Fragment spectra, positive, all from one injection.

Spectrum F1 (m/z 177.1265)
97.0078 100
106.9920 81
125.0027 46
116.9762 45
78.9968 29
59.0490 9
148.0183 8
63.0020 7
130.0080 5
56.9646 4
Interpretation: Tentative composition C12H17O+. The call may need more than this one scan. Some main peaks are unassigned, so the spectrum may be mixed. Eluted at 348 s.

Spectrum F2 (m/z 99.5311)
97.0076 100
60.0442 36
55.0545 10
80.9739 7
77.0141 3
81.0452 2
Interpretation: No annotation. Eluted at 74 s.

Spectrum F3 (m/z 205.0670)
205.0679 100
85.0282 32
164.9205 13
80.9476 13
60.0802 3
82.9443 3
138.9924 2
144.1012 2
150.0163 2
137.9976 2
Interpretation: Likely Mannitol, OCC(O)C(O)C(O)C(O)CO or a close isomer (C6H14O6, [M+Na]+). Class: Organooxygen compounds. Confidence 0.79. Eluted at 47 s.
Assigned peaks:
85.0282 = C4H5O2+
205.0679 = C6H14NaO6+ precursor
Candidates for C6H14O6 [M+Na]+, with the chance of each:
Mannitol, OCC(O)C(O)C(O)C(O)CO (79%)
2-(hydroxymethyl)pentane-1,2,3,4,5-pentol, OCC(O)C(O)C(O)(CO)CO (3%)
not listed (18%)

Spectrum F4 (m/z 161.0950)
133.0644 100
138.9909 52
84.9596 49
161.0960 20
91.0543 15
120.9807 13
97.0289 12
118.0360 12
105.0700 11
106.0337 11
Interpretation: Tentative composition C11H13O+. Some main peaks are unassigned, so the spectrum may be mixed. Eluted at 364 s.

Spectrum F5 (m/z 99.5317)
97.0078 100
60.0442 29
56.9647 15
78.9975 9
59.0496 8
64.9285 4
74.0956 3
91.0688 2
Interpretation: Not annotated. Eluted at 154 s.

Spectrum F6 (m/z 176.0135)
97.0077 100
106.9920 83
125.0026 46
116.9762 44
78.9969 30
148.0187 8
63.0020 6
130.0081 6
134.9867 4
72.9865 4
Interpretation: Reads as calcium adduct ion (CaC8H8O2+). Confidence 0.65. Eluted at 244 s.

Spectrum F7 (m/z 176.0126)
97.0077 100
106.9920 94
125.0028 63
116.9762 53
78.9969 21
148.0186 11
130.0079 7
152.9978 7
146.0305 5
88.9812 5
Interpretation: Mass differences fit CO to 148.0186. Tentative formulas, best first: C4H6N3O3S+ (score 0.45, explains 81%). Eluted at 60 s.

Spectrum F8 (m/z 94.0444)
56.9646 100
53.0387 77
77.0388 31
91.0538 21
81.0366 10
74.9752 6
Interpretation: Unassigned. Eluted at 312 s.

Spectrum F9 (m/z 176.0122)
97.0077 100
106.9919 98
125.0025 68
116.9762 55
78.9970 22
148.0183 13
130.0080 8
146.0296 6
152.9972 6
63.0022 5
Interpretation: Mass differences fit CO to 148.0183. Tentative formulas, best first: C4H6N3O3S+ (score 0.57, explains 80%). If right, neutral C4H5N3O3S, [M+H]+. Under C4H6N3O3S+: main product ions: 148.0183 C3H6N3O2S+, 130.0080 C3H4N3OS+, 116.9762 C2HN2O2S+. Eluted at 57 s.

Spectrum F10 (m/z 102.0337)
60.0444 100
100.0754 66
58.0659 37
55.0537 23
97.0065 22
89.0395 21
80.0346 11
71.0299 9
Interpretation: No confident match or formula. Eluted at 283 s.

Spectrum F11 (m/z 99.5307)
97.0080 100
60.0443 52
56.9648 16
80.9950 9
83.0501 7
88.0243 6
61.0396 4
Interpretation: No confident match or formula. Eluted at 69 s.

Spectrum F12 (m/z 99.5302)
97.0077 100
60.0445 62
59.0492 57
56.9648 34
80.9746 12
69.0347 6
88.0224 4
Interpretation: No confident match or formula. Eluted at 273 s.

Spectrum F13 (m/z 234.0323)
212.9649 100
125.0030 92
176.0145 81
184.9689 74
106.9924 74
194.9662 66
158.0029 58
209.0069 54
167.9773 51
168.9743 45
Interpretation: Not annotated. Eluted at 330 s.

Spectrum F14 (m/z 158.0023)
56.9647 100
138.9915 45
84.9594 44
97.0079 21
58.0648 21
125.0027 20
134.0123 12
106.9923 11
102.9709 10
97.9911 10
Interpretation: Reads as calcium adduct ion (CaC8H6O+). Confidence 0.54. Eluted at 243 s.

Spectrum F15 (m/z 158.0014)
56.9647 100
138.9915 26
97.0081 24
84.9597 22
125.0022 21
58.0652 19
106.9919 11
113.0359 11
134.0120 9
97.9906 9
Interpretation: Reads as calcium adduct ion (CaC6H4N3+). Confidence 0.68. Eluted at 256 s.

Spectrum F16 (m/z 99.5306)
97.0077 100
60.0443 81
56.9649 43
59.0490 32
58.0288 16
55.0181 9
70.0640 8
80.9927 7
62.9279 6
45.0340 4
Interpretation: No annotation. Eluted at 262 s.

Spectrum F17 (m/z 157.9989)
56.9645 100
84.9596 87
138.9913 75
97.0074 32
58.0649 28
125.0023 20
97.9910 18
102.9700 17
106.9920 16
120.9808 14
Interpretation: Reads as calcium adduct ion (CaC4H5N3Na+). Confidence 0.60. Eluted at 198 s.

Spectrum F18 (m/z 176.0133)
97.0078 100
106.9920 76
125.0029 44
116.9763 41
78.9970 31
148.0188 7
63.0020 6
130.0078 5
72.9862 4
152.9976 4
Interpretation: Reads as calcium adduct ion (CaC8H8O2+). Confidence 0.65. Eluted at 234 s.

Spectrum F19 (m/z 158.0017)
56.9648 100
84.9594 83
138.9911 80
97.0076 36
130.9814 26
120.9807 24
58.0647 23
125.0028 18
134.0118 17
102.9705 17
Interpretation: Reads as calcium adduct ion (CaC6H7ONa+). A better scan would help confirm this. Confidence 0.79. Eluted at 68 s.

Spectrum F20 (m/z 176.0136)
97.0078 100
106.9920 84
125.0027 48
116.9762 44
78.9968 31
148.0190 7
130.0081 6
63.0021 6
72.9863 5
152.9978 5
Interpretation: Reads as calcium adduct ion (CaC8H8O2+). Confidence 0.65. Eluted at 230 s.

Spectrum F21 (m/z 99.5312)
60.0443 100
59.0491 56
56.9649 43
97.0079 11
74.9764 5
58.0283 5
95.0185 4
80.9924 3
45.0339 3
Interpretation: Unassigned. Eluted at 337 s.

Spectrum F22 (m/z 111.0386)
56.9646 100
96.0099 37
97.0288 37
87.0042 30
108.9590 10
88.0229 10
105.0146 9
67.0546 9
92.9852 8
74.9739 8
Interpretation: No confident match or formula. Eluted at 320 s.

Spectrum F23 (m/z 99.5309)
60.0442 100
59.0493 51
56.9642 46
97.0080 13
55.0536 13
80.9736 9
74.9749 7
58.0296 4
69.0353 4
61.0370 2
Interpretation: Unknown. Eluted at 342 s.

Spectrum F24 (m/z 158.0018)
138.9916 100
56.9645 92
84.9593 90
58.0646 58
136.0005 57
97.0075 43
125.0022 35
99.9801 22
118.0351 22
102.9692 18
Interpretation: Reads as calcium adduct ion (CaC6H7ONa+). Confidence 0.85. Eluted at 62 s.

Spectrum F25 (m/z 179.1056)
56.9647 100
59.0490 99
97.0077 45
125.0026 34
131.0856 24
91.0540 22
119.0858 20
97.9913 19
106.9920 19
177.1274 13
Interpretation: C11H15O2+; most likely C11H14O2 as [M+H]+. No structure assigned. Some main peaks are unassigned, so the spectrum may be mixed. Eluted at 357 s.

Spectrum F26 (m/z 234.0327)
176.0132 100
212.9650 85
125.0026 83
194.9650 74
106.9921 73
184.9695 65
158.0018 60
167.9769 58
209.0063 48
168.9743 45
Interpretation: Not annotated. Eluted at 341 s.

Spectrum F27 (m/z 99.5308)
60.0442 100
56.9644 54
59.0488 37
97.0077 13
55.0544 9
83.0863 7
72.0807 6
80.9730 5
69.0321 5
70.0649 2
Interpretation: Unknown. Eluted at 366 s.

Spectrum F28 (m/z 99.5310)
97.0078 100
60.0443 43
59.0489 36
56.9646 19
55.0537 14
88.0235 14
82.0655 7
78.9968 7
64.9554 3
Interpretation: Unknown. Eluted at 255 s.

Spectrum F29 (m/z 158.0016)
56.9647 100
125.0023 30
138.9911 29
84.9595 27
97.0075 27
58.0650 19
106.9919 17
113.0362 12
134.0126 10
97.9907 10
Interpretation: Reads as calcium adduct ion (CaC6H4N3+). Confidence 0.68. Eluted at 261 s.

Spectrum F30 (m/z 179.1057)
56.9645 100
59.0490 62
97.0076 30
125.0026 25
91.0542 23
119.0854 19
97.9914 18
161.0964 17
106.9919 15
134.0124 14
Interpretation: C11H15O2+; most likely C11H14O2 as [M+H]+. No structure assigned. Some main peaks are unassigned, so the spectrum may be mixed. Eluted at 363 s.

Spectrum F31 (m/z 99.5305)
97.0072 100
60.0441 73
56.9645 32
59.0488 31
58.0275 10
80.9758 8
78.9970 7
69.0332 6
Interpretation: Not annotated. Eluted at 270 s.

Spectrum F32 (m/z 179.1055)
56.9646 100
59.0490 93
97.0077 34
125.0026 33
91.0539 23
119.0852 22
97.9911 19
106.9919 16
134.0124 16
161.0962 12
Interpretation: C11H15O2+; most likely C11H14O2 as [M+H]+. No structure assigned. Some main peaks are unassigned, so the spectrum may be mixed. Eluted at 358 s.

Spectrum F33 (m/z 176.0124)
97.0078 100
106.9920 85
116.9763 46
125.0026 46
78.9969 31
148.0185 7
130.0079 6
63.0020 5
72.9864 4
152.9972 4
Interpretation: Tentative formulas, best first: C4H6N3O3S+ (score 0.57, explains 92%). If right, neutral C4H5N3O3S, [M+H]+. Under C4H6N3O3S+: peaks explained: 148.0185 C3H6N3O2S+, 130.0079 C3H4N3OS+, 116.9763 C2HN2O2S+. Eluted at 241 s.

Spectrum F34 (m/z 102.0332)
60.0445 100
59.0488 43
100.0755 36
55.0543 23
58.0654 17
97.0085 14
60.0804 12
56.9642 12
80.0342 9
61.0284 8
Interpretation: No confident match or formula. Eluted at 303 s.

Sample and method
Sample origin: Taonia atomaria
MS platform: LCMS-qTOF
Study design: Surface metabolites of the brown alga Taonia atomaria were extracted by a brief methanol dip as part of the EMBRC-France EMPREINTES project.
Preparation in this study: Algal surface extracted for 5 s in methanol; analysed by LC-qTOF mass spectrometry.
Sample metadata: material: algal surface extract; extract: methanol, 5 s surface dip
Title: Taonia atomaria EMPREINTES project
